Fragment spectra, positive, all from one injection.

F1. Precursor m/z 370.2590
81.070 (4), 83.086 (9, C6H11+), 97.101 (4, C7H13+), 105.034 (6, C7H5O+), 107.086 (3), 109.102 (5, C8H13+), 111.117 (4, C8H15+), 153.055 (3), 181.050 (3), 209.117 (65, C12H17O3+), 237.112 (100), 269.138 (44, C14H21O5+), 271.258 (3), 293.117 (14), 293.174 (24), 293.202 (3), 325.202 (50, C18H29O5+ (C2H7N lost)), 325.241 (4), 335.150 (3)
Identity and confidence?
Tentative composition C20H36NO5+. Retention time: 10.2 min.

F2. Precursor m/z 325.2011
111.044 (5, C6H7O2+), 115.039 (3), 153.055 (9, C8H9O3+), 181.050 (5, C9H9O4+), 181.123 (3), 191.107 (5, C12H15O2+), 209.117 (100, C12H17O3+), 219.102 (2), 237.112 (100, C13H17O4+ (C5H12O lost)), 251.128 (3), 265.123 (14), 269.138 (23, C14H21O5+ (C4H8 lost)), 279.138 (2), 293.175 (11, C17H25O4+ (CH4O lost)), 307.133 (6), 325.205 (5)
Identity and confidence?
Tentative composition C18H29O5+. Retention time: 10.2 min.

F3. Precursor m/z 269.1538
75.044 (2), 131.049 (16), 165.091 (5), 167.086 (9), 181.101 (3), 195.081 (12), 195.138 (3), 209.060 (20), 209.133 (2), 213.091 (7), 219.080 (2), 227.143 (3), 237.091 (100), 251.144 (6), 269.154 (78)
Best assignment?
Tentative composition C18H21O2+. This scan alone may not settle the call. Much of the strong signal is not assigned to this ion. Retention time: 10.1 min.

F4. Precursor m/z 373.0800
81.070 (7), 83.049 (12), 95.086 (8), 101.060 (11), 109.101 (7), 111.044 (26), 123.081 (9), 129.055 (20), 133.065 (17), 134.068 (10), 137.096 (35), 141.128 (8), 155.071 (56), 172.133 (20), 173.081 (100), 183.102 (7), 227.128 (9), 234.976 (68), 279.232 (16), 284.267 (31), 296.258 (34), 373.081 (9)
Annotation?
Small ions: 173.081 C8H13O4+, 172.133 C9H18NO2+, 155.071 C8H11O3+, 141.128 C9H17O+, 137.096 C9H13O+, 133.065 C9H9O+, 129.055 C6H9O3+, 123.081 C8H11O+, 111.044 C6H7O2+, 109.101 C8H13+, 101.060 C5H9O2+, 95.086 C7H11+, 83.049 C5H7O+, 81.070 C6H9+. Formula candidates: C15H18ClN2O7+ 0.33. Retention time: 10.2 min.

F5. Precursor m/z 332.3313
91.054 (38, C7H7+), 100.076 (1), 133.065 (1), 194.073 (2), 195.077 (1), 223.112 (2), 224.115 (1), 225.969 (2), 233.096 (1), 234.103 (2), 240.269 (24, C16H34N+ (C7H8 lost)), 251.107 (5), 252.110 (3), 252.987 (1), 253.989 (2), 254.984 (4), 314.025 (2), 315.021 (4), 332.331 (100, C23H42N+ precursor)
Annotation?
Tentatively Benzyl-dimethyl-tetradecylammonium, CCCCCCCCCCCCCC[N+](C)(C)Cc1ccccc1 or a related isomer (C23H42N, [M]+). Likely class: Benzene and substituted derivatives. This scan alone may not settle the call. Retention time: 10.2 min.
Candidates, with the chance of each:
Benzyl-dimethyl-tetradecylammonium, CCCCCCCCCCCCCC[N+](C)(C)Cc1ccccc1 as [M]+: 0.57
Piptamine(antibiotic), CCCCCCCCCCCCCCCN(C)Cc1ccccc1 as [M+H]+: 0.05
N-benzylhexadecan-1-amine, CCCCCCCCCCCCCCCCNCc1ccccc1 as [M+H]+: 0.03
not listed: 0.35

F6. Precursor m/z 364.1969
83.049 (6, C5H7O+), 101.060 (21, C5H9O2+), 111.044 (42, C6H7O2+), 129.055 (55, C6H9O3+), 147.065 (40, C6H11O4+), 182.963 (2), 183.102 (12, C10H15O3+), 201.112 (100, C10H17O4+), 217.107 (3), 225.977 (2), 301.041 (3), 311.150 (3), 319.052 (9), 329.160 (7, C16H25O7+ (H2O + NH3 lost)), 347.046 (18)
What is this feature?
Tentatively 6-[4-(5-carboxypentanoyloxy)butoxy]-6-oxohexanoic acid, O=C(O)CCCCC(=O)OCCCCOC(=O)CCCCC(=O)O or a related isomer (C16H26O8, [M+NH4]+). Likely class: Carboxylic acids and derivatives. Retention time: 10.2 min.
Candidates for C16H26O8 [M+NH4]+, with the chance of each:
6-[4-(5-carboxypentanoyloxy)butoxy]-6-oxohexanoic acid, O=C(O)CCCCC(=O)OCCCCOC(=O)CCCCC(=O)O: 0.41
6-[3-(5-carboxypentanoyloxy)butoxy]-6-oxohexanoic acid, CC(CCOC(=O)CCCCC(=O)O)OC(=O)CCCCC(=O)O: 0.15
not listed: 0.44

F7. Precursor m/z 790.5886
87.044 (3), 97.065 (5, C6H9O+), 99.080 (6, C6H11O+), 101.096 (5, C6H13O+), 115.075 (21, C6H11O2+), 117.091 (100, C6H13O2+), 157.123 (2), 159.138 (3), 175.133 (41, C9H19O3+), 233.175 (15, C12H25O4+), 291.217 (3)
What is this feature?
Likely CC(O)COC(C)COC(C)COC(C)COC(C)COC(C)COC(C)COC(C)COC(C)COC(C)COC(C)COC(C)COC(C)CO (C39H80O14, [M+NH4]+). Retention time: 10.2 min.
Candidates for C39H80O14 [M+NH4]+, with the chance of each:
CC(O)COC(C)COC(C)COC(C)COC(C)COC(C)COC(C)COC(C)COC(C)COC(C)COC(C)COC(C)COC(C)CO: 0.76
not listed: 0.24

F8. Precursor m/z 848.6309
87.044 (4), 97.065 (4), 99.080 (6, C6H11O+), 101.096 (4, C6H13O+), 115.075 (20, C6H11O2+), 117.091 (100, C6H13O2+), 157.123 (3), 175.133 (37, C9H19O3+), 233.175 (14, C12H25O4+), 291.218 (3)
Identity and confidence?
Likely CC(O)COC(C)COC(C)COC(C)COC(C)COC(C)COC(C)COC(C)COC(C)COC(C)COC(C)COC(C)COC(C)COC(C)CO (C42H86O15, [M+NH4]+). Retention time: 10.4 min.
Candidates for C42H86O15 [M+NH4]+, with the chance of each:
CC(O)COC(C)COC(C)COC(C)COC(C)COC(C)COC(C)COC(C)COC(C)COC(C)COC(C)COC(C)COC(C)COC(C)CO: 0.78
not listed: 0.22

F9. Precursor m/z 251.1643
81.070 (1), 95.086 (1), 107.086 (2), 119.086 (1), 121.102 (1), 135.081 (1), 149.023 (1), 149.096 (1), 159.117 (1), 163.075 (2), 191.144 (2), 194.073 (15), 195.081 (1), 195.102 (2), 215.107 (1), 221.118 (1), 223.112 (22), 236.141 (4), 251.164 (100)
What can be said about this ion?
Composition C15H23O3+; not identified further. This scan alone may not settle the call. Retention time: 10.2 min.

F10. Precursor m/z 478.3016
97.101 (33, C7H13+), 101.060 (59, C5H9O2+), 107.086 (16, C8H11+), 111.044 (24, C6H7O2+), 115.075 (16, C6H11O2+), 125.096 (49, C8H13O+), 129.055 (19, C6H9O3+), 135.081 (20, C9H11O+), 143.070 (24, C7H11O3+), 153.092 (11, C9H13O2+), 161.081 (18, C7H13O4+), 171.102 (13, C9H15O3+), 183.102 (10, C10H15O3+), 189.112 (29, C9H17O4+), 203.128 (38, C10H19O4+), 207.102 (9, C12H15O3+), 215.128 (45, C11H19O4+), 227.127 (20, C12H19O4+), 251.164 (10, C15H23O3+), 259.154 (100, C13H23O5+), 301.165 (13, C15H25O6+), 443.264 (40, C23H39O8+ (H2O + NH3 lost))
Identity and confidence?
Tentative composition C23H44NO9+. Retention time: 10.1 min.

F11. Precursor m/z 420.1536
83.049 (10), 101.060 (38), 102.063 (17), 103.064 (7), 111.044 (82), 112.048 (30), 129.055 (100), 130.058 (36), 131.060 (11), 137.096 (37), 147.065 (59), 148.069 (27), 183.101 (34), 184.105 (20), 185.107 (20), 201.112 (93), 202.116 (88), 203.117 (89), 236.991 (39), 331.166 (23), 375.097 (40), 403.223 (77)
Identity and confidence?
Small ions: 147.065 C6H11O4+, 137.096 C9H13O+, 129.055 C6H9O3+, 111.044 C6H7O2+, 101.060 C5H9O2+, 83.049 C5H7O+. Retention time: 10.4 min.

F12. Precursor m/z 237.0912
95.086 (2), 105.033 (2, C7H5O+), 107.086 (3), 111.044 (4, C6H7O2+), 121.064 (2, C8H9O+), 121.100 (2), 127.074 (2), 129.055 (3), 135.080 (2), 145.101 (2), 147.066 (3), 149.096 (2), 159.117 (2), 172.977 (2), 181.087 (3), 191.106 (3), 209.060 (43, C14H9O2+ (C2H4 lost)), 209.117 (2), 219.080 (5, C16H11O+ (H2O lost)), 219.138 (3), 221.060 (3, C15H9O2+ (CH4 lost)), 237.091 (100, C16H13O2+ precursor)
Best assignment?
C16H13O2+; most likely C16H12O2 as [M+H]+. No structure assigned. This scan alone may not settle the call. Retention time: 10.2 min.
Candidates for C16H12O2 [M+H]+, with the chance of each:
2-Ethylanthraquinone, CCc1ccc2c(c1)C(=O)c1ccccc1C2=O: 0.07
1-prop-2-enylxanthen-9-one, C=CCc1cccc2oc3ccccc3c(=O)c12: 0.04
not listed: 0.89

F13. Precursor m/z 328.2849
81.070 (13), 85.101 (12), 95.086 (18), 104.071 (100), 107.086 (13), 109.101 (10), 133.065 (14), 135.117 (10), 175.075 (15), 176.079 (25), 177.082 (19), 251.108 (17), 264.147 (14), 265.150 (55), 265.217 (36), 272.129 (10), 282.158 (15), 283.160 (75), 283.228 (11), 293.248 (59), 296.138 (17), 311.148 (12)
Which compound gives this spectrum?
Composition C19H38NO3+; not identified further. Retention time: 10.4 min.

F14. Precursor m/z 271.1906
81.070 (10, C6H9+), 83.086 (7, C6H11+), 93.070 (11, C7H9+), 95.086 (15, C7H11+), 97.101 (6, C7H13+), 105.070 (7, C8H9+), 107.086 (6, C8H11+), 109.101 (13, C8H13+), 119.086 (19, C9H11+), 121.101 (7, C9H13+), 123.080 (10, C8H11O+), 133.101 (11, C10H13+), 137.096 (12, C9H13O+), 147.117 (7, C11H15+), 151.148 (7, C11H19+), 175.148 (49, C13H19+ (C2H8O4 lost)), 185.132 (11, C14H17+ (CH10O4 lost)), 193.159 (24, C13H21O+ (C2H6O3 lost)), 203.143 (16, C14H19O+ (CH8O3 lost)), 221.154 (28, C14H21O2+ (CH6O2 lost)), 239.165 (17, C14H23O3+ (CH4O lost)), 257.175 (100, C14H25O4+ (CH2 lost))
What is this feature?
Tentatively the lipid FA 14:2;O2 methyl ester (C15H26O4, [M+H]+). Retention time: 10.0 min.

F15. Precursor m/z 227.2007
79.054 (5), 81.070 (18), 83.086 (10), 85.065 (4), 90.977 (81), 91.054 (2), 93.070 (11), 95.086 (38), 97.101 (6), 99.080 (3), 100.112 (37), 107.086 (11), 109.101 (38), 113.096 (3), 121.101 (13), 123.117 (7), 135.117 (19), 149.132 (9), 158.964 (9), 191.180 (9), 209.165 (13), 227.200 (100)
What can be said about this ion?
C14H27O2+; most likely C14H26O2 as [M+H]+. No structure assigned. Retention time: 10.0 min.

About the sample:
Source given for the study: environmental samples
Acquired on: Q Exactive
Study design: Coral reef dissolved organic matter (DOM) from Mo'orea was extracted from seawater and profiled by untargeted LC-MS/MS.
Material: seawater DOM (PPL extract)
Method: Q Exactive LC-MS/MS, PPL extract
Setting: coral reef, Mo'orea
Dataset: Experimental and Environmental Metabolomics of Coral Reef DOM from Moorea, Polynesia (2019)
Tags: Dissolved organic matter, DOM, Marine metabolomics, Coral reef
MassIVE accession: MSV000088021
